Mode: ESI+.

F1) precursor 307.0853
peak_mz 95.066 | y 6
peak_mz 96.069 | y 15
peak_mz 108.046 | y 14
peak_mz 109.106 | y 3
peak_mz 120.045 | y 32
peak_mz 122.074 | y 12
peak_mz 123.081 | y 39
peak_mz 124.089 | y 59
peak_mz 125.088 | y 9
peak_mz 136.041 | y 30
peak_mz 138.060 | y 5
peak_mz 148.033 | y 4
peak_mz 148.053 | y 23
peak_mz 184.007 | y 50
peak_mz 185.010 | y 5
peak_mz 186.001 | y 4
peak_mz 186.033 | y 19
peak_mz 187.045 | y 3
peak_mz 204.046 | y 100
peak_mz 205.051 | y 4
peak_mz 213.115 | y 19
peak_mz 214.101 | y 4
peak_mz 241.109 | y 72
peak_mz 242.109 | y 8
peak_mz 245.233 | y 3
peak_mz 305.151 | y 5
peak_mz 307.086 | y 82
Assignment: [M+H]+ of C13H14N4O3S, probably Cc1cc(C)nc(NS(=O)(=O)c2ccc(NC=O)cc2)n1. It comes off at 153 s.
Structure candidates for C13H14N4O3S [M+H]+, most likely first: Cc1cc(C)nc(NS(=O)(=O)c2ccc(NC=O)cc2)n1 72%; something else 28%
Fragment ions: 307.086 C13H15N4O3S+ precursor; 241.109 C13H13N4O+ (H2O2S lost); 213.115 C12H13N4+ (CH2O3S lost); 204.046 C6H10N3O3S+ (C7H5N lost); 186.033 C6H8N3O2S+ from *S(=O)(=O)Nc1nc(C)cc(C)n1; 184.007 C7H6NO3S+ from *S(=O)(=O)c1ccc(NC=O)cc1; 136.041 C7H6NO2+ (C6H9N3OS lost); 123.081 C8H11O+ (C5H4N4O2S lost); 120.045 C7H6NO+ from *c1ccc(NC=O)cc1; 108.046 C6H6NO+ (C7H9N3O2S lost)

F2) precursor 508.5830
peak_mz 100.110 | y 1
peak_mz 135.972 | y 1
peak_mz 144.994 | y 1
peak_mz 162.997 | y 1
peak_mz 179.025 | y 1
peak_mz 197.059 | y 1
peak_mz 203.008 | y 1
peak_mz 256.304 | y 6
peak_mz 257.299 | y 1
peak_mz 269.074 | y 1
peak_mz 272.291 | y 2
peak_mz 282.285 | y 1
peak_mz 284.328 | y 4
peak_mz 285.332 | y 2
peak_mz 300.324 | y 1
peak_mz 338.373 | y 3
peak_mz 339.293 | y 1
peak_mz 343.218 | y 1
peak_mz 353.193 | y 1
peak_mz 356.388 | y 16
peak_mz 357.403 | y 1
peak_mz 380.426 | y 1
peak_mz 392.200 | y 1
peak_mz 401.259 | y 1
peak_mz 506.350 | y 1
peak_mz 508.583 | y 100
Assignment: Best ion formula, uncertain: C35H74N+. The call may need more than this one scan. It comes off at 643 s.

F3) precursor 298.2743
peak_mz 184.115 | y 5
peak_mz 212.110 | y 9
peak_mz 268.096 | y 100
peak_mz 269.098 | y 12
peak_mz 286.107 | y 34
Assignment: The ion is C18H36NO2+. Much of the strong signal is not assigned to this ion. It comes off at 288 s.

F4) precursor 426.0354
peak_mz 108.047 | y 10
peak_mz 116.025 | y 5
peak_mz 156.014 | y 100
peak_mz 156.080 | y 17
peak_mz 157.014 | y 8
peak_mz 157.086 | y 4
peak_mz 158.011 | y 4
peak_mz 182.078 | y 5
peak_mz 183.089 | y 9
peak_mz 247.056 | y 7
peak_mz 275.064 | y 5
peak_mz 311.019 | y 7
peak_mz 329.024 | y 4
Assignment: C15H16N5O4S3+; most likely C15H15N5O4S3 as [M+H]+. No structure assigned. It comes off at 223 s.
Structure candidates for C15H15N5O4S3 [M+H]+, most likely first: Cc1nnc(NS(=O)(=O)c2ccc(NS(=O)(=O)c3ccc(N)cc3)cc2)s1 (in silico) 23%; something else 77%
Fragment ions: 247.056 C12H11N2O2S+ (C3H5N3O2S2 lost); 183.089 C7H11N4O2+; 157.014 C7H9S2+; 156.080 C11H10N+

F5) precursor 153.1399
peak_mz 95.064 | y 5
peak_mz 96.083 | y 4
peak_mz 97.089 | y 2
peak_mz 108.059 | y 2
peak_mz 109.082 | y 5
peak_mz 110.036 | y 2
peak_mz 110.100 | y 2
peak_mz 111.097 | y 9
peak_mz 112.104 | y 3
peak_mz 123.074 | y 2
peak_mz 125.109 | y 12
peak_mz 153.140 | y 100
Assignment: Losses from the precursor: C2H4 to 125.109. Small ions: 125.109 C7H13N2+. It comes off at 735 s.

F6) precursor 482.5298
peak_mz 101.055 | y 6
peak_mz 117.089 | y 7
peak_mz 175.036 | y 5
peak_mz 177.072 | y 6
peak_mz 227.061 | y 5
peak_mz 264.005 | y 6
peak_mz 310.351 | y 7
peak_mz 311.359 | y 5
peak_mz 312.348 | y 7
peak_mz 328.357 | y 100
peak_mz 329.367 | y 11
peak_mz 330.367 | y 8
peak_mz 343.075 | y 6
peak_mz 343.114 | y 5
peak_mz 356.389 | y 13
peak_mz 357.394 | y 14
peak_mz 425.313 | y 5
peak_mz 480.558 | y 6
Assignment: Tentative formulas, best first: C32H68NO+ (score 0.24, explains 30%). It comes off at 621 s.

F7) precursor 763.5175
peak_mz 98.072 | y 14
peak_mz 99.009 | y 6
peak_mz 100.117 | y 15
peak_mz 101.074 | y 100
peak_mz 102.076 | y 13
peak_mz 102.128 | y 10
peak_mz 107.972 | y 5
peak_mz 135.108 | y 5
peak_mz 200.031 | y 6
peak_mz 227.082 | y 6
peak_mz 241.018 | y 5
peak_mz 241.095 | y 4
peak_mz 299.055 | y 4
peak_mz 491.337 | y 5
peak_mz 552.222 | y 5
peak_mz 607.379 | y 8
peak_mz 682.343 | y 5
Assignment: Small ions: 102.128 C6H16N+, 99.009 C4H3O3+. It comes off at 615 s.

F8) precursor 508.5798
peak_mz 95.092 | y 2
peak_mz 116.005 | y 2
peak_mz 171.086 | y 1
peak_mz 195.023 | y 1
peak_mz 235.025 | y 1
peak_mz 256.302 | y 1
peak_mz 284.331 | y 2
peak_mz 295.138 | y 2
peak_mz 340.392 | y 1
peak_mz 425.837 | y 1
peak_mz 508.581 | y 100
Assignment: Best ion formula, uncertain: C35H74N+. It comes off at 454 s.

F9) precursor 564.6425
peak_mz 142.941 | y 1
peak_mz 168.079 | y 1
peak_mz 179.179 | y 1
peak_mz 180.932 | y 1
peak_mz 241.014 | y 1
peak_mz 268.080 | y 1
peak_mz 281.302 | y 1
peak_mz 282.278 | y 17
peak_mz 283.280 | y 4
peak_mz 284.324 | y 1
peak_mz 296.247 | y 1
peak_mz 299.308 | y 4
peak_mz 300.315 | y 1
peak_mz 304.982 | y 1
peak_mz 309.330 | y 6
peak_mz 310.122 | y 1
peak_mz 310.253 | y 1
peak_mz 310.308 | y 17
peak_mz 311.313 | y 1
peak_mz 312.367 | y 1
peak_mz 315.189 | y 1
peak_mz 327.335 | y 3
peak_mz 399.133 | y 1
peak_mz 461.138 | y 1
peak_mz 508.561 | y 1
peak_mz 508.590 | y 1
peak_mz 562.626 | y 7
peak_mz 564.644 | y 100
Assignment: Best ion formula, uncertain: C39H82N+. It comes off at 555 s.

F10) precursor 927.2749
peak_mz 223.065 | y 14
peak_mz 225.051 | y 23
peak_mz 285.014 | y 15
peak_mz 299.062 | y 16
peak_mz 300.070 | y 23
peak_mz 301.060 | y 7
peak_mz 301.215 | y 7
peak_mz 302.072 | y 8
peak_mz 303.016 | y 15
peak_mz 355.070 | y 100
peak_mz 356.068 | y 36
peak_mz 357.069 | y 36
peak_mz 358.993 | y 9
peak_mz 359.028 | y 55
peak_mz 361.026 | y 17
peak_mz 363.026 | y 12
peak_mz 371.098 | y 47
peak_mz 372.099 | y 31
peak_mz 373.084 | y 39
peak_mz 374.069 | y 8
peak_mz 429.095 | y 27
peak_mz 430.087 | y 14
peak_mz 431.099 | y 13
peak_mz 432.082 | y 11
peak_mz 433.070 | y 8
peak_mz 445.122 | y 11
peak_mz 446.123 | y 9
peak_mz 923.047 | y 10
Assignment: Likely siloxane background ion. It comes off at 593 s.

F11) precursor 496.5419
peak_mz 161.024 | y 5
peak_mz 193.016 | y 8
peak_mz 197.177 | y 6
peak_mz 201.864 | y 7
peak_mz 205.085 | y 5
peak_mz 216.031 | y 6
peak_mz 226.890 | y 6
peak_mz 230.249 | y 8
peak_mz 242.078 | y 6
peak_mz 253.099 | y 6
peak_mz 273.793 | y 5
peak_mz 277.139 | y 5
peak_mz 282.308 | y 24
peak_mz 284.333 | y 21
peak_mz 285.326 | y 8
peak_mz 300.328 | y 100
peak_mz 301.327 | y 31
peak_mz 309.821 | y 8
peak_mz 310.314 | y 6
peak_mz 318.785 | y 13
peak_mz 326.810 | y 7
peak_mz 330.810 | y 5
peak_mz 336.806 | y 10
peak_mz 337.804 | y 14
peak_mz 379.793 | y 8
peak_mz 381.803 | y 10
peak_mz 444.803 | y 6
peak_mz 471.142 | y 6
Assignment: The ion is C33H70NO+. This scan alone may not settle the call. It comes off at 583 s.
Fragment ions: 300.328 C19H42NO+ (C14H28 lost); 284.333 C19H42N+; 230.249 C14H32NO+

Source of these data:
MS platform: impact
Study design: Extracts of Trachymyrmex septentrionalis fungus garden and ants (adults, and treated groups) colonized or treated with three Trichoderma strains, compared with PBS control. The design aims to profile metabolites produced by Trichoderma in fungus gardens.
Run type: standard
Material: sulfonamide standard mix
Study: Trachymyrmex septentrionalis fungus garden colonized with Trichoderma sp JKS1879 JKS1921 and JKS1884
Tags: Fungus garden, Trichoderma
MassIVE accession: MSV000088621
